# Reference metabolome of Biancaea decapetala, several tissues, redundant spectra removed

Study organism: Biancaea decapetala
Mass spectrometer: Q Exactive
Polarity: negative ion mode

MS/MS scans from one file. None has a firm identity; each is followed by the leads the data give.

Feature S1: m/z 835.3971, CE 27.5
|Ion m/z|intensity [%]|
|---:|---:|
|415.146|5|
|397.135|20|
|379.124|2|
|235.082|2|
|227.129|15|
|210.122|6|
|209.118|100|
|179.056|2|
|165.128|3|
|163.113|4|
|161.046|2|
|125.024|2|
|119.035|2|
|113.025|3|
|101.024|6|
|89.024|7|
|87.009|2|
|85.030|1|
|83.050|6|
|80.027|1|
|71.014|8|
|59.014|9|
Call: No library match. No confident formula. Fragments with one fitting formula: 101.024 C4H5O3-, 89.024 C3H5O3-, 83.050 C5H7O-, 71.014 C3H3O2-, 59.014 C2H3O2-.

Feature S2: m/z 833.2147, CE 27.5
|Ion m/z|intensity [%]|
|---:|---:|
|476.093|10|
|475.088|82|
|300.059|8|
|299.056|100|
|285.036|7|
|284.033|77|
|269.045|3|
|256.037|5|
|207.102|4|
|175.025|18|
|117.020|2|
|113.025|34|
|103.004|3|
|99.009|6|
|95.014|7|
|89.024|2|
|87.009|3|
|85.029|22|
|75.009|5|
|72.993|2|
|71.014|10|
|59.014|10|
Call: C38H41O21-; most likely C38H42O21 as [M-H]-. No structure assigned.
Fragment ions: m/z 475.088 C22H19O12-; m/z 299.056 C16H11O6-; m/z 284.033 C15H8O6-•; m/z 175.025 C6H7O6-; m/z 113.025 C5H5O3-; m/z 99.009 C4H3O3-; m/z 95.014 C5H3O2-; m/z 85.029 C4H5O2-; m/z 75.009 C2H3O3-; m/z 71.014 C3H3O2-; m/z 59.014 C2H3O2-

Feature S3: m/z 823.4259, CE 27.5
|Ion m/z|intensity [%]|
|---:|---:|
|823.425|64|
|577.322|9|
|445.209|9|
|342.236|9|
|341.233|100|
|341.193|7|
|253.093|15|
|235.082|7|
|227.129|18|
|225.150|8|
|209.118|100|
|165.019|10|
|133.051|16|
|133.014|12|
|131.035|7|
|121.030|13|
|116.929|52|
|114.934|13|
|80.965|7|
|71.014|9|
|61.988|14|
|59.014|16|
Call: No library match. No confident formula. Fragments with one fitting formula: 71.014 C3H3O2-, 59.014 C2H3O2-.

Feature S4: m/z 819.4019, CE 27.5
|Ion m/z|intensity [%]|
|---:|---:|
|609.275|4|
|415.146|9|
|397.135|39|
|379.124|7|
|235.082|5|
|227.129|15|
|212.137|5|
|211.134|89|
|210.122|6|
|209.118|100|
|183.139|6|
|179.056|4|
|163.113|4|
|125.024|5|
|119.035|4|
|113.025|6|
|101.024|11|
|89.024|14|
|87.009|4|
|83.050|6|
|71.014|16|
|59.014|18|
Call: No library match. No confident formula. Fragments with one fitting formula: 113.025 C5H5O3-, 101.024 C4H5O3-, 89.024 C3H5O3-, 83.050 C5H7O-, 71.014 C3H3O2-, 59.014 C2H3O2-.

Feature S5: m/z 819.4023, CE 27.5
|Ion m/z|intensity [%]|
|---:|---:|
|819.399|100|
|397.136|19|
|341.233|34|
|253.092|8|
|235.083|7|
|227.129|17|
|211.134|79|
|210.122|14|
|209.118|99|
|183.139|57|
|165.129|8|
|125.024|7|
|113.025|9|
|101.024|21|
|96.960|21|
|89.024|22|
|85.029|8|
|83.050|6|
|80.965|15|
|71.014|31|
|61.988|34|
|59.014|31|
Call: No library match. No confident formula. Fragments with one fitting formula: 165.129 C11H17O-, 125.024 C6H5O3-, 113.025 C5H5O3-, 101.024 C4H5O3-, 89.024 C3H5O3-, 85.029 C4H5O2-, 83.050 C5H7O-, 71.014 C3H3O2-, 59.014 C2H3O2-. Possible markers: 89.024 (lactate).

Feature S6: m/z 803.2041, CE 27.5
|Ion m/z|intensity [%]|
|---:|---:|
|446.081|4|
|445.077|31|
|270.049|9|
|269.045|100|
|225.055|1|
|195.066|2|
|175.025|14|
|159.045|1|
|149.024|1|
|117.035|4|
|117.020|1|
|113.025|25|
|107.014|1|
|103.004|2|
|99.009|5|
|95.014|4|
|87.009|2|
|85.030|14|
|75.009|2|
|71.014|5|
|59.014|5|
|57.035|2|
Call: C37H39O20-; most likely C37H40O20 as [M-H]-. No structure assigned.
Fragment ions: m/z 445.077 C21H17O11-; m/z 269.045 C15H9O5-; m/z 175.025 C6H7O6-; m/z 113.025 C5H5O3-; m/z 99.009 C4H3O3-; m/z 95.014 C5H3O2-; m/z 85.030 C4H5O2-; m/z 71.014 C3H3O2-; m/z 59.014 C2H3O2-

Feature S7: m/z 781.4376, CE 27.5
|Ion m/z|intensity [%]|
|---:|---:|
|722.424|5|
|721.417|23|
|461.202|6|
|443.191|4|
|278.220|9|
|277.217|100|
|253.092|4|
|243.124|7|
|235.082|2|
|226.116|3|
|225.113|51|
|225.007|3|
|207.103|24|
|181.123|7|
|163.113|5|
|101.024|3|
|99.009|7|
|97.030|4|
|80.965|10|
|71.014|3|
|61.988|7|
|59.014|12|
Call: Best ion formula, uncertain: C41H65O14-.
Fragment ions: m/z 721.417 C39H61O12- loss of C2H4O2; m/z 461.202 C21H33O11-; m/z 277.217 C18H29O2-; m/z 243.124 C12H19O5-; m/z 225.113 C12H17O4-; m/z 207.103 C12H15O3-; m/z 181.123 C11H17O2-; m/z 163.113 C11H15O-; m/z 99.009 C4H3O3-; m/z 59.014 C2H3O2-

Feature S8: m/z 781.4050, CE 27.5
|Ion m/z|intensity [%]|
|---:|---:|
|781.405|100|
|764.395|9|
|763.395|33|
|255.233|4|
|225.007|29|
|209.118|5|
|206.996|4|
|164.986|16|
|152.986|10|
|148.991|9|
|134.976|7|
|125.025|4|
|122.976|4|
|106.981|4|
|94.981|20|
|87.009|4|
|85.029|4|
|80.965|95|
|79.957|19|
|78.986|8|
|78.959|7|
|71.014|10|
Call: C37H65O15S-; most likely C37H66O15S as [M-H]-. No structure assigned.
Fragment ions: m/z 781.405 C37H65O15S- precursor; m/z 763.395 C37H63O14S- loss of H2O; m/z 255.233 C16H31O2-; m/z 225.007 C6H9O7S-; m/z 209.118 C12H17O3-; m/z 164.986 C4H5O5S-; m/z 152.986 C3H5O5S-; m/z 148.991 C4H5O4S-; m/z 134.976 C3H3O4S-; m/z 125.025 C6H5O3-; m/z 106.981 C2H3O3S-; m/z 94.981 CH3O3S-; m/z 87.009 C3H3O3-; m/z 85.029 C4H5O2-; m/z 80.965 HO3S-; m/z 78.986 CH3O2S-; m/z 71.014 C3H3O2-
